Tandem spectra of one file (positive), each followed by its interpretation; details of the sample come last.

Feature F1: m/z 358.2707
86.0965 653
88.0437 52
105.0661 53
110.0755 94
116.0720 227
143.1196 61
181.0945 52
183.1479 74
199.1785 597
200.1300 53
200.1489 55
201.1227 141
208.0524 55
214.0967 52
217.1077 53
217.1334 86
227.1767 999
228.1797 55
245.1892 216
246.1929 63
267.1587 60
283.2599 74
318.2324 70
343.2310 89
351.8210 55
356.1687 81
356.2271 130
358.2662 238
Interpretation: Ion C18H36N3O4+, likely [M+H]+ of C18H35N3O4; structure open. RT 3.1 min.
Possible structures for C18H35N3O4 [M+H]+ (probability): 20% Leu-leu-leu, CC(C)CC(N)C(=O)NC(CC(C)C)C(=O)NC(CC(C)C)C(=O)O; 10% Ile-Ile-Ile, CCC(C)C(N)C(=O)NC(C(=O)NC(C(=O)O)C(C)CC)C(C)CC; 5% Leu-Ile-Ile, CCC(C)C(NC(=O)C(NC(=O)C(N)CC(C)C)C(C)CC)C(=O)O; 4% Leu-Ile-Leu, CCC(C)C(NC(=O)C(N)CC(C)C)C(=O)NC(CC(C)C)C(=O)O; 4% Leu-Leu-Ile, CCC(C)C(NC(=O)C(CC(C)C)NC(=O)C(N)CC(C)C)C(=O)O; 57% not listed
Peaks: 86.0965 C5H12N+; 105.0661 C3H9N2O2+; 116.0720 C5H10NO2+; 200.1300 C10H18NO3+; 201.1227 C9H17N2O3+; 227.1767 C12H23N2O2+

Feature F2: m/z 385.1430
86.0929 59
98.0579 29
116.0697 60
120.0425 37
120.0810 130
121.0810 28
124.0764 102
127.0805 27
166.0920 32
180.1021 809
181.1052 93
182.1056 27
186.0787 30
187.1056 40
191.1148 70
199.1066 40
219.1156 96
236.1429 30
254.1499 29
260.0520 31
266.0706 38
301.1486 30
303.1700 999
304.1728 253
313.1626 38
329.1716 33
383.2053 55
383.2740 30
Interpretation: Low-mass fragments fit 120.0810 C8H10N+, 116.0697 C5H10NO2+. Ranked ion formulas (unconfirmed): C17H25N2O6S+, score 0.11. RT 3.1 min.

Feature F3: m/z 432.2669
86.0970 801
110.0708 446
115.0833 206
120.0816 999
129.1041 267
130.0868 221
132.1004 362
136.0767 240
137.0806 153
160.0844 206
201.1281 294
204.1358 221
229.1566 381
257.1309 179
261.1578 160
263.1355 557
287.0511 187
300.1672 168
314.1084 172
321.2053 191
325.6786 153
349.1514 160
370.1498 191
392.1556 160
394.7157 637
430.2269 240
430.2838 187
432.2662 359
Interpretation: Low-mass fragments fit 136.0767 C8H10NO+, 120.0816 C8H10N+, 86.0970 C5H12N+. Possible markers: 136.0767 (tyrosine immonium), 120.0816 (phenylalanine immonium), 86.0970 (leucine or isoleucine immonium). RT 3.1 min.

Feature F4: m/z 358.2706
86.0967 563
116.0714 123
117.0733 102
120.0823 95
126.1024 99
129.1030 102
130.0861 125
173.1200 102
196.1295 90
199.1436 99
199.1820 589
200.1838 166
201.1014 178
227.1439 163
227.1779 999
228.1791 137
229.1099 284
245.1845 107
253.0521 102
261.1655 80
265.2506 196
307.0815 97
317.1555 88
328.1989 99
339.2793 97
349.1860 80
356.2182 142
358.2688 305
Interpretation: Ion C18H36N3O4+, likely [M+H]+ of C18H35N3O4; structure open. This scan alone may not settle the call. RT 3.1 min.
Possible structures for C18H35N3O4 [M+H]+ (probability): 6% Leu-leu-leu, CC(C)CC(N)C(=O)NC(CC(C)C)C(=O)NC(CC(C)C)C(=O)O; 4% Ile-Ile-Ile, CCC(C)C(N)C(=O)NC(C(=O)NC(C(=O)O)C(C)CC)C(C)CC; 90% not listed
Peaks: 86.0967 C5H12N+; 116.0714 C5H10NO2+; 120.0823 C8H10N+; 126.1024 C6H12N3+; 129.1030 C6H13N2O+; 130.0861 C6H12NO2+; 196.1295 C6H18N3O4+; 199.1436 C10H19N2O2+; 199.1820 C11H23N2O+; 227.1779 C17H23+; 245.1845 C12H25N2O3+; 358.2688 C18H36N3O4+ precursor

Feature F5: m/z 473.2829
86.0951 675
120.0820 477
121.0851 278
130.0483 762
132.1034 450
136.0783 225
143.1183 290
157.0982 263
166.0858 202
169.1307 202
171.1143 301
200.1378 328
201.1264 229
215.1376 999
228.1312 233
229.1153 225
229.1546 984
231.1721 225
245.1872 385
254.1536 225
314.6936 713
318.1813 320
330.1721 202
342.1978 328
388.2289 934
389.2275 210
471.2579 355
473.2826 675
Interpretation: Low-mass fragments fit 132.1034 C6H14NO2+, 121.0851 C5H13O3+, 120.0820 C8H10N+. Possible markers: 120.0820 (phenylalanine immonium). RT 3.1 min.

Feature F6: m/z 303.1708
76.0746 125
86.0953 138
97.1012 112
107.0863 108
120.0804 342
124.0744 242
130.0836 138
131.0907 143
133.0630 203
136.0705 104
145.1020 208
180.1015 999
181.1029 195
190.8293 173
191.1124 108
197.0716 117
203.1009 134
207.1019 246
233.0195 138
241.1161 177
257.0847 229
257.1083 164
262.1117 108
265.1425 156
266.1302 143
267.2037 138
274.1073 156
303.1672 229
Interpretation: Ion formula probably C17H23N2O3+. RT 3.2 min.

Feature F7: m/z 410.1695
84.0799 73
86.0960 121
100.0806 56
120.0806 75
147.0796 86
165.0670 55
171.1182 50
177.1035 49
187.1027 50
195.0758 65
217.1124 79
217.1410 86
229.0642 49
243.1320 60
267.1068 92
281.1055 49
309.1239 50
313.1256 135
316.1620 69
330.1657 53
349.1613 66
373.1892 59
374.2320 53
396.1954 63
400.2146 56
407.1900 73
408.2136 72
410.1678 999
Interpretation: Ion formula probably C20H25N3NaO5+. Another ion of the same compound would help confirm this. RT 3.2 min.

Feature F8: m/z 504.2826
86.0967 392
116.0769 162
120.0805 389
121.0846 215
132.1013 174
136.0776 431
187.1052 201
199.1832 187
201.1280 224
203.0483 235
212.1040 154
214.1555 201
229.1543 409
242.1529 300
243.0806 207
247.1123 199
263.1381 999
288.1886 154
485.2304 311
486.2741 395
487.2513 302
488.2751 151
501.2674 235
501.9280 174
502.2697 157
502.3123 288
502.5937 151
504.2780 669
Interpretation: Ion formula probably C25H38N5O6+. RT 3.2 min.
Peaks: 86.0967 C5H12N+; 120.0805 C8H10N+; 132.1013 C6H14NO2+; 201.1280 C14H17O+; 212.1040 C9H14N3O3+; 214.1555 C10H20N3O2+; 229.1543 C11H21N2O3+; 243.0806 C18H11O+; 247.1123 C18H15O+; 486.2741 C25H36N5O5+; 504.2780 C25H38N5O6+ precursor

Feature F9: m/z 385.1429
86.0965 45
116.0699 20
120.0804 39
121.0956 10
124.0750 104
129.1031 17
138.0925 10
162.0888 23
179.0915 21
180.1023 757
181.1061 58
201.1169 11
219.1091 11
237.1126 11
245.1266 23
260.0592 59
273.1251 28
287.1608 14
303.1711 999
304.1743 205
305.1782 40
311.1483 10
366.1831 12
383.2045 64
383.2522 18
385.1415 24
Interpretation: Ranked ion formulas (unconfirmed): C17H25N2O6S+, score 0.09. RT 3.2 min.

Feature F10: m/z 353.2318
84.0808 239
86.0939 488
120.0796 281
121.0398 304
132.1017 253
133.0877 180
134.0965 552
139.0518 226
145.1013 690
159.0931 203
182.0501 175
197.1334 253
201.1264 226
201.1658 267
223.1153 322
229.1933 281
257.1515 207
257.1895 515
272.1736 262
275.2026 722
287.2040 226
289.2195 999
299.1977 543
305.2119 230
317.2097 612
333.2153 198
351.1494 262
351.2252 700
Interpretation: Neutral losses: 2 H2O to 317.2097. Low-mass fragments fit 145.1013 C11H13+, 134.0965 C9H12N+, 84.0808 C5H10N+. Possible markers: 84.0808 (lysine or pipecolate immonium). RT 3.2 min.

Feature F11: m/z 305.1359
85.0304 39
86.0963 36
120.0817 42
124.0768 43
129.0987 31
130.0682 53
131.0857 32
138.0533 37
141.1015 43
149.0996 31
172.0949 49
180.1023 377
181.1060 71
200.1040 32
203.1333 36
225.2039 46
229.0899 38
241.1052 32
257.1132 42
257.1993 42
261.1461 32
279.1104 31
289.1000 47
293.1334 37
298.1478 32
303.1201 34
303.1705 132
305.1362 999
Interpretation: Low-mass fragments fit 131.0857 C10H11+, 124.0768 C7H10NO+, 120.0817 C8H10N+, 86.0963 C5H12N+. RT 3.2 min.

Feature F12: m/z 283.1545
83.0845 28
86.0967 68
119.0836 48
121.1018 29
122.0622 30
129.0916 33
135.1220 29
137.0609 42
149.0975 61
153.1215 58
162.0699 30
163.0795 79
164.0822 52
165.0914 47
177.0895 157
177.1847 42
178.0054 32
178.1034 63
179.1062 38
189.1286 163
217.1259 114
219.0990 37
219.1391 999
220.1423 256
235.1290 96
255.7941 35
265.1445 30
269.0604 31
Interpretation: The ion is C15H23O5+. This scan alone may not settle the call. RT 3.2 min.
Peaks: 137.0609 C8H9O2+; 149.0975 C10H13O+; 165.0914 C10H13O2+; 189.1286 C13H17O+; 219.1391 C14H19O2+

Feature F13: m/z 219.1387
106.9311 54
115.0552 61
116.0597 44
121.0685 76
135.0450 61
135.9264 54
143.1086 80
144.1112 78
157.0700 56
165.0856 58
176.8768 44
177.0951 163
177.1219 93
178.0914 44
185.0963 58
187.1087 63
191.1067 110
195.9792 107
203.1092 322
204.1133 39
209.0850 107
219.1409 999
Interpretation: Neutral losses: C2H4 to 191.1067. Low-mass fragments fit 115.0552 C9H7+. RT 3.2 min.

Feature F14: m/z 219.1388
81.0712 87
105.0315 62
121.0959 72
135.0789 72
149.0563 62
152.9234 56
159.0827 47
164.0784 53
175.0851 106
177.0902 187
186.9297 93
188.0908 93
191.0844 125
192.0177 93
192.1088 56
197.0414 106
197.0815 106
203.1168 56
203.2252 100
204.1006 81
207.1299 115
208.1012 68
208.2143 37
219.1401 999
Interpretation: The ion is C14H19O2+. This scan alone may not settle the call. RT 3.3 min.

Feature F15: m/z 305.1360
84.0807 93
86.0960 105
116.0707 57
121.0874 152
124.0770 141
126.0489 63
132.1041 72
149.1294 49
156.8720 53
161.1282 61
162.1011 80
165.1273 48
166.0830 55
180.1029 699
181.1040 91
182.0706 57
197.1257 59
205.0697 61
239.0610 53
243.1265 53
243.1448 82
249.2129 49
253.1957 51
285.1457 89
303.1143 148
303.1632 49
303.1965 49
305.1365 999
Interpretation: Low-mass fragments fit 124.0770 C7H10NO+, 116.0707 C5H10NO2+, 86.0960 C5H12N+, 84.0807 C5H10N+. RT 3.3 min.

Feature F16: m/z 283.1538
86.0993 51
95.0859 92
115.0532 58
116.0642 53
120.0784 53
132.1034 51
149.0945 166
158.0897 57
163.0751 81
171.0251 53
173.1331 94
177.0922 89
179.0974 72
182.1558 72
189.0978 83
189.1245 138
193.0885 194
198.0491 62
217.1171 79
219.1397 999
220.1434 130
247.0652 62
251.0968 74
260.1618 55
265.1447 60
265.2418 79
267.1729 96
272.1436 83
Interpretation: Ion C15H23O5+, likely [M+H]+ of C15H22O5; structure open. RT 3.3 min.
Peaks: 95.0859 C7H11+; 115.0532 C9H7+; 163.0751 C10H11O2+; 173.1331 C13H17+; 177.0922 C11H13O2+; 219.1397 C14H19O2+; 265.1447 C15H21O4+

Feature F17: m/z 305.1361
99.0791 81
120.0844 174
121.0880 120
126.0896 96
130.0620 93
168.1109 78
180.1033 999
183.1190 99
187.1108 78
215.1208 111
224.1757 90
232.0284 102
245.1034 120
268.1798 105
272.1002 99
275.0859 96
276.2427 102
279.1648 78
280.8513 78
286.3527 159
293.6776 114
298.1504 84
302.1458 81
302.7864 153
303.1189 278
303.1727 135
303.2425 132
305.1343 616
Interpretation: Ion formula probably C15H22NaO5+. This scan alone may not settle the call. Much of the strong signal is not assigned to this ion. RT 3.3 min.

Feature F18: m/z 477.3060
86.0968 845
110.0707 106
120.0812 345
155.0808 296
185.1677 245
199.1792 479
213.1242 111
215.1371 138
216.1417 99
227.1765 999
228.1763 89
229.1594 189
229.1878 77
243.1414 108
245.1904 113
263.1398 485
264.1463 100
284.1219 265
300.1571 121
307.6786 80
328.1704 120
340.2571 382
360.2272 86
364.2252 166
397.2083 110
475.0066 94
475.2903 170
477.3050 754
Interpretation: Low-mass fragments fit 120.0812 C8H10N+, 86.0968 C5H12N+. Possible markers: 120.0812 (phenylalanine immonium), 86.0968 (leucine or isoleucine immonium). RT 3.3 min.

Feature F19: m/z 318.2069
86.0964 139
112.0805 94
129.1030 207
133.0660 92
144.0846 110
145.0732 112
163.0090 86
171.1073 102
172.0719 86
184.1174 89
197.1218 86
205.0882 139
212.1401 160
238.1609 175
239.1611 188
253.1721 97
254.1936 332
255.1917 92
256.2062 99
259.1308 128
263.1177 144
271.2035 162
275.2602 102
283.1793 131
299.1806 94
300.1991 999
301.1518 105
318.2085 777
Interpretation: Ion formula probably C19H28NO3+. This scan alone may not settle the call. RT 3.3 min.

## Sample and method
Source: Mus musculus
Mass spectrometer: maXis
Material: feces
Time: 5 months
Treatment: high-fat diet
Genotype: Cd8a knockout
Strain: FVB
Antibiotics: none
Extract: ethanol-water (9:1)
Method: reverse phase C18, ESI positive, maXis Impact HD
Health: FVB NASH driven HCC, CD8ko
Data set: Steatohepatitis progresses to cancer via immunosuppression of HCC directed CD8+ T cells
